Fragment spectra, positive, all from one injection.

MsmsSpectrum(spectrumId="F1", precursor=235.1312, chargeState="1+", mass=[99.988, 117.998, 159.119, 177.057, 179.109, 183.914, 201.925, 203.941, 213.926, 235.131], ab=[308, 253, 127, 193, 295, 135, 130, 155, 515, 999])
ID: No confident match or formula. RT = 204 s

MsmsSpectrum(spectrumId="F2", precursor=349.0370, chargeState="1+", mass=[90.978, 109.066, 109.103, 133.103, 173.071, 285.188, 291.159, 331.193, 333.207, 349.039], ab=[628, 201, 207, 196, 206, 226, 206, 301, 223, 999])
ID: Composition C12H14KN4O4S+; not identified further. This ion alone may not settle the call. RT = 188 s

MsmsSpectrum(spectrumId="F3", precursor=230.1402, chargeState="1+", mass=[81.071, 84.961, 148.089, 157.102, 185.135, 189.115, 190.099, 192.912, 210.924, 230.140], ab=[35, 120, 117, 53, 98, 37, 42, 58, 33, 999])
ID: Tentative composition C12H16N5+. This ion alone may not settle the call. RT = 181 s

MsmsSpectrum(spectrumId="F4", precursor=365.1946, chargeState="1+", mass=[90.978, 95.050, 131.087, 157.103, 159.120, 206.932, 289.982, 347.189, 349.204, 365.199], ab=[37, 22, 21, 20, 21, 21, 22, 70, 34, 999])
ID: Tentative composition C20H29O6+. This scan alone may not settle the call. RT = 180 s

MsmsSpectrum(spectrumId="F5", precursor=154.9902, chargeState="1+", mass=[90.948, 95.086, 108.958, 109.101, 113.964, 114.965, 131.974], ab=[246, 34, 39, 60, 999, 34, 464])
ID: Probably not a sample metabolite as such: iron adduct ion, FeC4H7N2O+. RT = 187 s

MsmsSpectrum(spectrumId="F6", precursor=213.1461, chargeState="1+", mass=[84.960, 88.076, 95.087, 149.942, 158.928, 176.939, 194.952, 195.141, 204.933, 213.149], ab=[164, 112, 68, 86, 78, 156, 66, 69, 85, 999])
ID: Not annotated. RT = 204 s

MsmsSpectrum(spectrumId="F7", precursor=339.0841, chargeState="1+", mass=[80.949, 95.087, 137.060, 147.046, 151.040, 175.077, 203.034, 291.107, 323.130, 339.083], ab=[16, 13, 112, 54, 19, 12, 18, 16, 14, 999], annotation=["", "C7H11+", "C8H9O2+", "", "C8H7O3+", "", "C11H7O4+", "", "", "C17H16NaO6+ precursor"])
ID: Tentative composition C17H16NaO6+. This scan alone may not settle the call. RT = 202 s

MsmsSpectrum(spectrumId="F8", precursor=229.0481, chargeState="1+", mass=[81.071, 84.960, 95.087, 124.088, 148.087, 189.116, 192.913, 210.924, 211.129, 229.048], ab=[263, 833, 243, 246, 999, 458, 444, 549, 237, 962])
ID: By mass alone: 148.087 C8H10N3+. RT = 183 s

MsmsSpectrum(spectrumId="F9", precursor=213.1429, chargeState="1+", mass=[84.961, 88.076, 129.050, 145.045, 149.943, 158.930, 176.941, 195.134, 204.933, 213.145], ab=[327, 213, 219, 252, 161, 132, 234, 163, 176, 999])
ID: Unassigned. RT = 180 s

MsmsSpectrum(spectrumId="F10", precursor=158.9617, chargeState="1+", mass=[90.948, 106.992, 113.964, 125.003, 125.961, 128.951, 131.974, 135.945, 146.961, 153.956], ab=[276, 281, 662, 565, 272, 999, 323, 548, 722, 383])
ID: Reads as inorganic or metal-containing ion. RT = 199 s

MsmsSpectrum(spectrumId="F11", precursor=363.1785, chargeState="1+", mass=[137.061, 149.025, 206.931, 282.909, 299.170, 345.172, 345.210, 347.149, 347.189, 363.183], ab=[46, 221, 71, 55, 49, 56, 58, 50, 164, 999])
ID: Tentative composition C20H27O6+. This spectrum alone may not be enough to confirm it. RT = 185 s

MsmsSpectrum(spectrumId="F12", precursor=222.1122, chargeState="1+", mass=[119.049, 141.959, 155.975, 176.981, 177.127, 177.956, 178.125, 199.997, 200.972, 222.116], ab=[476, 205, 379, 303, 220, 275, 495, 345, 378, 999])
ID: No annotation. RT = 190 s

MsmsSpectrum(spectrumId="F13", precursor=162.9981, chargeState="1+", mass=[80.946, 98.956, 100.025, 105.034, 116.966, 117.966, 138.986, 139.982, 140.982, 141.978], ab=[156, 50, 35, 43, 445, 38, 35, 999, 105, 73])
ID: Reads as inorganic or metal-containing ion. RT = 189 s

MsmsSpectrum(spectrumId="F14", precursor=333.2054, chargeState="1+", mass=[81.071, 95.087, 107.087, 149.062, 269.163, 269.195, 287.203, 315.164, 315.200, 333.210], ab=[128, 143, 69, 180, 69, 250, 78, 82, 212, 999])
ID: By mass alone: 107.087 C8H11+, 81.071 C6H9+. RT = 203 s

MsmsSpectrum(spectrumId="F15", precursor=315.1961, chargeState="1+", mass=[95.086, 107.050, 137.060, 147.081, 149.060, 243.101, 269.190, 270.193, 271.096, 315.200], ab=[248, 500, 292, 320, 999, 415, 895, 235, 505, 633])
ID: Losses from the precursor: CH2O2 to 269.190. By mass alone: 95.086 C7H11+. RT = 205 s

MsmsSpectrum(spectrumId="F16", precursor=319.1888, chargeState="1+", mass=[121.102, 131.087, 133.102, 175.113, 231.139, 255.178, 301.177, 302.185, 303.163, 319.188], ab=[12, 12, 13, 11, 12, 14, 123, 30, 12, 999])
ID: Losses from the precursor: H2O to 301.177. By mass alone: 133.102 C10H13+, 121.102 C9H13+. Candidate ion formulas, none certain: C17H28NaO4+ (61% of fragment height). RT = 206 s

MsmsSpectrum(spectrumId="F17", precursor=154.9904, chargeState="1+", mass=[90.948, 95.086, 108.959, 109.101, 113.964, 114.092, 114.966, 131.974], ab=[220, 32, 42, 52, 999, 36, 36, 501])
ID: Probably not a sample metabolite as such: iron adduct ion, FeC4H7N2O+. RT = 208 s

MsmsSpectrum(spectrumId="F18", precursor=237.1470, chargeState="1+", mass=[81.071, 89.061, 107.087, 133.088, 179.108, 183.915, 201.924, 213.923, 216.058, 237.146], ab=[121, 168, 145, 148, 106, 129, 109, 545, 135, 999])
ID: No confident match or formula. RT = 191 s

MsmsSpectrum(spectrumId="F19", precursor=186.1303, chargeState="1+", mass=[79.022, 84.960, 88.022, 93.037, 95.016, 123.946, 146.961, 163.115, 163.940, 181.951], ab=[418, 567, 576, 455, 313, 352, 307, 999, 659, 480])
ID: Tentative composition C10H20NS+. Some main peaks are unassigned, so the spectrum may be mixed. RT = 189 s

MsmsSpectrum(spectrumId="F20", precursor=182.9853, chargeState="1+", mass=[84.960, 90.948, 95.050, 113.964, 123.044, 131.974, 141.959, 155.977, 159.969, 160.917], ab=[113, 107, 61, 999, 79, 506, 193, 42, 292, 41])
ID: Reads as inorganic or metal-containing ion. RT = 208 s

MsmsSpectrum(spectrumId="F21", precursor=287.0920, chargeState="1+", mass=[90.977, 107.049, 121.029, 181.049, 182.053, 193.049, 194.053, 220.934, 259.096, 287.091], ab=[87, 228, 188, 303, 36, 999, 138, 34, 30, 793], annotation=["", "C7H7O+", "C7H5O2+", "C9H9O4+", "", "C10H9O4+ loss of C6H6O", "", "", "", "C16H15O5+ precursor"])
ID: C16H15O5+; most likely C16H14O5 as [M+H]+. No structure assigned. RT = 206 s

MsmsSpectrum(spectrumId="F22", precursor=381.0944, chargeState="1+", mass=[80.949, 95.087, 119.087, 135.081, 163.017, 293.699, 339.084, 340.092, 363.184, 381.094], ab=[61, 51, 32, 39, 34, 37, 245, 101, 39, 999], annotation=["", "", "C9H11+", "C9H11O+", "", "", "C17H16NaO6+ loss of C2H2O", "C17H17NaO6+•", "", "C19H18NaO7+ precursor"])
ID: Tentative composition C19H18NaO7+. RT = 203 s

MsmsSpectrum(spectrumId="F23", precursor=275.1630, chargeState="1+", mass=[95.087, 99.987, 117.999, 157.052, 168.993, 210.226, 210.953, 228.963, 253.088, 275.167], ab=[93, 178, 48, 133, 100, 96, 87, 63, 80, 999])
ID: Tentative composition C17H23O3+. This scan alone may not settle the call. RT = 204 s

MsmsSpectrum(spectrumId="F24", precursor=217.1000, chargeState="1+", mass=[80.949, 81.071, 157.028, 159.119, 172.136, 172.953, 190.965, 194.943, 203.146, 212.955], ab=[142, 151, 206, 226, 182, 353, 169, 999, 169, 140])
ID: No confident match or formula. RT = 204 s

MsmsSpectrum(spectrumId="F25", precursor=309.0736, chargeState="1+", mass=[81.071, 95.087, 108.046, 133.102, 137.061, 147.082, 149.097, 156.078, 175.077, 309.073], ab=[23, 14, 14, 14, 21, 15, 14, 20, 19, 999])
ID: Tentative composition C16H14NaO5+. This ion alone may not settle the call. RT = 206 s

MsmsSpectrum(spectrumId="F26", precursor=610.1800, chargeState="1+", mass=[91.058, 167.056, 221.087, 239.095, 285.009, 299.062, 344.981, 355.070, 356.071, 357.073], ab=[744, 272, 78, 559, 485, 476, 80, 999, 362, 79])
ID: Reads as siloxane background ion. RT = 190 s

MsmsSpectrum(spectrumId="F27", precursor=244.2275, chargeState="1+", mass=[83.087, 84.961, 121.066, 128.145, 171.067, 198.222, 199.228, 228.064, 240.914, 244.227], ab=[96, 77, 72, 86, 41, 575, 92, 36, 137, 999], annotation=["", "", "", "", "", "C13H28N+ loss of CH2O2", "", "", "", "C14H30NO2+ precursor"])
ID: C14H30NO2+; most likely C14H29NO2 as [M+H]+. No structure assigned. RT = 205 s.
Ranked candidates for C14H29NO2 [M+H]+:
CCCCCCCCNC(C(=O)O)C(C)CC: 0.24
2-Amino-tetradecanoic acid, CCCCCCCCCCCCC(N)C(=O)O: 0.05
CCCCCCNC(CCCCCC)C(=O)O (in silico): 0.03
CCCCCCCNC(CCCCC)C(=O)O (in silico): 0.03
none of these: 0.65

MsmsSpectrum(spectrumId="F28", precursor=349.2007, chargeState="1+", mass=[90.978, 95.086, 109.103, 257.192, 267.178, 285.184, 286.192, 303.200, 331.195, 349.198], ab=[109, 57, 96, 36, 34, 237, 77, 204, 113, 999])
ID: Losses from the precursor: CH2O2 + H2O to 285.184. By mass alone: 95.086 C7H11+. RT = 198 s

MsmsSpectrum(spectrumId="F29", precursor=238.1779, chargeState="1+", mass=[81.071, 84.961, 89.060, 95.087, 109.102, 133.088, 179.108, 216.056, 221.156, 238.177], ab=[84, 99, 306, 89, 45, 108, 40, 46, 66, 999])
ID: Composition C12H25NNaO2+; not identified further. This ion alone may not settle the call. RT = 206 s

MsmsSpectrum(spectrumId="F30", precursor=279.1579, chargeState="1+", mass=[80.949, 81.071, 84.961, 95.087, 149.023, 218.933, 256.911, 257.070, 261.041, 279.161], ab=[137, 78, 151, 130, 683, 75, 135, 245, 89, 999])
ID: Tentative composition C16H23O4+. RT = 185 s

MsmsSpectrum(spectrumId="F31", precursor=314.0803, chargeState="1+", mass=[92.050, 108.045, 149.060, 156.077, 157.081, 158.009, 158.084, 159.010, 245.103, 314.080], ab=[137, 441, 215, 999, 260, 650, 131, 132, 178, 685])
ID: By mass alone: 156.077 C6H10N3O2+, 92.050 C6H6N+. Candidate ion formulas, none certain: C12H16N3O5S+ (71% of fragment height). RT = 188 s

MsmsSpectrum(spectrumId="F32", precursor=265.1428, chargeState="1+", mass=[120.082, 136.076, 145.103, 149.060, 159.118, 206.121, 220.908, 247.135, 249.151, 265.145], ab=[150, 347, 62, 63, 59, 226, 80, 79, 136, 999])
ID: By mass alone: 159.118 C12H15+. RT = 184 s

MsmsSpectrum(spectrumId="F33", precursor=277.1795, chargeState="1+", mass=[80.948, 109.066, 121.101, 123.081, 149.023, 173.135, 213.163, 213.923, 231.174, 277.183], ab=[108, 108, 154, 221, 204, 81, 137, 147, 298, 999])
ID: Losses from the precursor: CH2O2 to 231.174, CH2O2 + H2O to 213.163. Candidate ion formulas, none certain: C17H25O3+ (54% of fragment height). Under C17H25O3+: fragments: 231.174 C16H23O+, 213.163 C16H21+, 149.023 C8H5O3+, 123.081 C8H11O+, 121.101 C9H13+. RT = 193 s

MsmsSpectrum(spectrumId="F34", precursor=317.1734, chargeState="1+", mass=[107.049, 137.060, 181.049, 243.101, 244.105, 256.073, 271.096, 272.100, 299.092, 317.178], ab=[999, 613, 378, 793, 158, 108, 796, 165, 185, 214], annotation=["C7H7O+", "C8H9O2+", "C9H9O4+", "C15H15O3+ loss of C4H10O", "", "", "", "", "", "C19H25O4+ precursor"])
ID: Tentative composition C19H25O4+. RT = 200 s

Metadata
Organism listed for the study: Homo sapiens
MS platform: Q Exactive
Preparation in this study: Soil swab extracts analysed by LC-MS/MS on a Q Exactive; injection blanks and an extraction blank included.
This injection: setting: pine forest; treatment: corpse decomposition; time: 6 days since placement; health: post rupture; material: soil beneath corpse left hip
Dataset: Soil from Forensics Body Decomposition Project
Keywords: Corpse, Swab, Decomposition
Accession: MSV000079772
